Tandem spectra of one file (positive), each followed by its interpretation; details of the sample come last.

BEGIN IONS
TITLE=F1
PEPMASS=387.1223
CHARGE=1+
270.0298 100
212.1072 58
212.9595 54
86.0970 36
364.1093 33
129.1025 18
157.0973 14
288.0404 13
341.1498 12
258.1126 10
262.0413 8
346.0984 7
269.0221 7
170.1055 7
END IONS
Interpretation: Fragments with one fitting formula: 157.0973 C7H13N2O2+, 129.1025 C6H13N2O+, 86.0970 C5H12N+. Formula candidates: C16H23N2O7S+, score 0.19. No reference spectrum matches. RT = 251 s

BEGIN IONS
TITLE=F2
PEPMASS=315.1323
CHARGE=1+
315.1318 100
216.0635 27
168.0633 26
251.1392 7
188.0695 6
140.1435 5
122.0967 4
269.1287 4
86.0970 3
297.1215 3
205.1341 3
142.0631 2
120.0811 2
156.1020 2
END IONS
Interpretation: Losses from the precursor: H2O to 297.1215. Peaks explained: 216.0635 C10H11NNaO3+, 168.0633 C6H11NNaO3+. Likely formula C15H20N2O4 ([M+Na]+, ion C15H20N2NaO4+). Class: Carboxylic acids and derivatives. Estimated probability 0.85. RT = 240 s

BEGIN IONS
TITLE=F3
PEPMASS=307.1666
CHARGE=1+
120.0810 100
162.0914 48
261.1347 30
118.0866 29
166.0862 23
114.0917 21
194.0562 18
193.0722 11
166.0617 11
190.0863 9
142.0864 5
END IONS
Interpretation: Fragment formulas: 190.0863 C11H12NO2+, 166.0862 C9H12NO2+, 162.0914 C10H12NO+, 120.0810 C8H10N+, 118.0866 C5H12NO2+, 114.0917 C6H12NO+. Likely acetyl-phenylalanylvaline, CC(=O)NC(Cc1ccccc1)C(=O)NC(C(=O)O)C(C)C or a close isomer (C16H22N2O4, [M+H]+). Class: Carboxylic acids and derivatives. Estimated probability 0.71. RT = 244 s.
Possible structures for C16H22N2O4 [M+H]+ (probability): acetyl-phenylalanylvaline, CC(=O)NC(Cc1ccccc1)C(=O)NC(C(=O)O)C(C)C 20% | other 80%

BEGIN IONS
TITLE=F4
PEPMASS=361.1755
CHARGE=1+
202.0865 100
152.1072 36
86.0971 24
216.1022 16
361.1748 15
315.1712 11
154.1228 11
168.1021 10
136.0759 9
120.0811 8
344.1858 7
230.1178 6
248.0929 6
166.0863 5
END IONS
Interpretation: Losses from the precursor: CH2O2 to 315.1712. Best ion formula, uncertain: C19H25N2O5+. Estimated probability 0.65. RT = 256 s

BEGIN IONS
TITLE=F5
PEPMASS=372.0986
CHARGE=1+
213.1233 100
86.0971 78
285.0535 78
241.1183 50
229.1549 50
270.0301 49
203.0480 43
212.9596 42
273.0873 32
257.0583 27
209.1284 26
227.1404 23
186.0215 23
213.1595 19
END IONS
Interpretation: Fragments with one fitting formula: 86.0971 C5H12N+. No formula scored well. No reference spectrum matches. RT = 254 s

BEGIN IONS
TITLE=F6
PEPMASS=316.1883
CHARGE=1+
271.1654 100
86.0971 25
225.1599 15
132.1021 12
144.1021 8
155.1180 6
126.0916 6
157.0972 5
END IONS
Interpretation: Fragments: 271.1654 C13H23N2O4+, 225.1599 C12H21N2O2+, 86.0971 C5H12N+. Best ion formula, uncertain: C14H26N3O5+. Estimated probability 0.63. RT = 249 s

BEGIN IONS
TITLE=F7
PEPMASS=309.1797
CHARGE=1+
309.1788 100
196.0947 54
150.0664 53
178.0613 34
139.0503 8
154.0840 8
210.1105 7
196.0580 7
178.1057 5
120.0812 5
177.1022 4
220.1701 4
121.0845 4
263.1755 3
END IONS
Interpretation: Likely formula C14H26N2O4 ([M+Na]+, ion C14H26N2NaO4+). A better scan would help confirm this. Estimated probability 0.77. RT = 254 s

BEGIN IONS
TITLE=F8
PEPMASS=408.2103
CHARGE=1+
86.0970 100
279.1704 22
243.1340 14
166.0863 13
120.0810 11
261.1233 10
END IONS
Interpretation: Fragments with one fitting formula: 120.0810 C8H10N+, 86.0970 C5H12N+. No formula scored well. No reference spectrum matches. RT = 239 s

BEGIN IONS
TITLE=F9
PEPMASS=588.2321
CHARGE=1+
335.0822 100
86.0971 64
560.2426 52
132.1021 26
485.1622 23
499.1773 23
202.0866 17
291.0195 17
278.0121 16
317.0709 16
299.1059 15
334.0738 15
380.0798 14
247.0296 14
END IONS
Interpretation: Fragments with one fitting formula: 132.1021 C6H14NO2+, 86.0971 C5H12N+. No formula scored well. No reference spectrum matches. RT = 252 s

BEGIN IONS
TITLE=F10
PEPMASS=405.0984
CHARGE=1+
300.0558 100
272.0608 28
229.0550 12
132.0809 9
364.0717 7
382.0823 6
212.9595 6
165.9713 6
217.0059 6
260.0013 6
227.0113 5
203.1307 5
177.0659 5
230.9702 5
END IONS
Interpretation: Fragments with one fitting formula: 132.0809 C9H10N+. No formula scored well. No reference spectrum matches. RT = 241 s

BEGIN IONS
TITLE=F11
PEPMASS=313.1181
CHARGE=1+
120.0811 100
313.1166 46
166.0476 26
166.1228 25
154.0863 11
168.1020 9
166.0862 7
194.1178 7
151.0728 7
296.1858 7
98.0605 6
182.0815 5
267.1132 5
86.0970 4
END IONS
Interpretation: Formula candidates: C17H17N2O4+, score 0.81. Top candidate: [M+H]+ of C17H16N2O4. Assuming C17H17N2O4+: fragments: 166.0862 C9H12NO2+, 154.0863 C8H12NO2+, 120.0811 C8H10N+, 98.0605 C5H8NO+. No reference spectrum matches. RT = 234 s

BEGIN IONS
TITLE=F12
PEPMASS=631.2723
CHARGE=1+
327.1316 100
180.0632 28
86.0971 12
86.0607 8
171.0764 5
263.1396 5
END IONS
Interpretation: Formula candidates: C28H43N2O14+, score 0.51. Assuming C28H43N2O14+: fragment formulas: 263.1396 C14H19N2O3+, 171.0764 C7H11N2O3+, 86.0971 C5H12N+, 86.0607 C4H8NO+. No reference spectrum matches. RT = 237 s

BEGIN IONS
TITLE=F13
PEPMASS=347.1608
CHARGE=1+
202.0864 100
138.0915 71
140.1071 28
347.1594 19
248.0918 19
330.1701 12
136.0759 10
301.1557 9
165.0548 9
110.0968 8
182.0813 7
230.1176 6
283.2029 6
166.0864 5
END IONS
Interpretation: Peaks explained: 202.0864 C12H12NO2+, 140.1071 C8H14NO+, 138.0915 C8H12NO+. Likely formula C18H22N2O5 ([M+H]+, ion C18H23N2O5+). Estimated probability 0.76. RT = 235 s

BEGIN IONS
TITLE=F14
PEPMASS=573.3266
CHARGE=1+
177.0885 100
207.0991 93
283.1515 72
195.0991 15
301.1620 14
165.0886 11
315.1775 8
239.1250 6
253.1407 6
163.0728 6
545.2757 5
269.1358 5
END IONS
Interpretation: No formula scored well. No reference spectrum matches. RT = 256 s

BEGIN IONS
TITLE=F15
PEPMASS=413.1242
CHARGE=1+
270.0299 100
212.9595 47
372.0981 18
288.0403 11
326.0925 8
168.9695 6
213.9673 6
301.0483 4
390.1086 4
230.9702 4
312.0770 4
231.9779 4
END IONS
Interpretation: No formula scored well. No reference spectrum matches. RT = 257 s

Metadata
Instrument: Q Exactive
Run type: medium control
Method: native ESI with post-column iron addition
Extract: PPL SPE, not acidified
Medium: iron-free medium
Project: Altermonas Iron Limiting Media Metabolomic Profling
